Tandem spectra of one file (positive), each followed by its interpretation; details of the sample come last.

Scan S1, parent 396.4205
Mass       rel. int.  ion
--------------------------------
326.342    21         C21H44NO+ (loss of C5H10)
327.339    3
394.401    9
396.420    100        C26H54NO+ (precursor)
ID: Likely formula C26H53NO ([M+H]+, ion C26H54NO+). This scan alone may not settle the call. (p = 0.92). RT = 7.0 min.
Structure candidates for C26H53NO [M+H]+, most likely first: amylamine-C21:0, CCCCCCCCCCCCCCCCCCCCC(=O)NCCCCC (0.30) | CCCCCCCCCCCCCCCCCCCCC(=O)NCCC(C)C (in silico) (0.05) | none of these (0.65)

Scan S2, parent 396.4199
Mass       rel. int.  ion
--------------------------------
158.156    2
326.342    18         C21H44NO+ (loss of C5H10)
327.345    6
396.420    100        C26H54NO+ (precursor)
ID: Likely formula C26H53NO ([M+H]+, ion C26H54NO+). Class: Fatty Acyls. (p = 0.99). RT = 7.1 min.
Structure candidates for C26H53NO [M+H]+, most likely first: amylamine-C21:0, CCCCCCCCCCCCCCCCCCCCC(=O)NCCCCC (0.30) | CCCCCCCCCCCCCCCCCCCCC(=O)NCCC(C)C (in silico) (0.06) | none of these (0.64)

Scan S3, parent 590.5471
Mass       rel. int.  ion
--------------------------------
308.303    4
310.311    100        C20H40NO+
311.314    19
ID: Probably Cer 38:2;O3, C38H73NO4, as [M+H-H2O]+. (p = 0.72). RT = 8.6 min

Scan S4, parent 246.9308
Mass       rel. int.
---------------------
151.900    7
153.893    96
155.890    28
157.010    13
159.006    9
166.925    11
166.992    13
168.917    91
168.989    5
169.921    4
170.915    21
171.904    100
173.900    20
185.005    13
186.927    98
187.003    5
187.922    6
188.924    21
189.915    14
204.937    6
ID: Likely inorganic or metal-containing ion. (p = 0.80). RT = 11.6 min

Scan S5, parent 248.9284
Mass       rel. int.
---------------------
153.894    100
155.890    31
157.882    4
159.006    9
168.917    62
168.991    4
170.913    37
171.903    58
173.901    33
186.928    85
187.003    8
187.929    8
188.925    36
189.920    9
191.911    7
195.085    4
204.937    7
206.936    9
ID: Likely inorganic or metal-containing ion. (p = 0.80). RT = 11.6 min

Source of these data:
Instrument: maXis
Method: LC-MS/MS, maXis Q-ToF, positive mode
Run type: standard
Material: synthetic acyl ester mixture with fatty acid C18:2
Project: Synthetic mixtures of acyl esters
Repository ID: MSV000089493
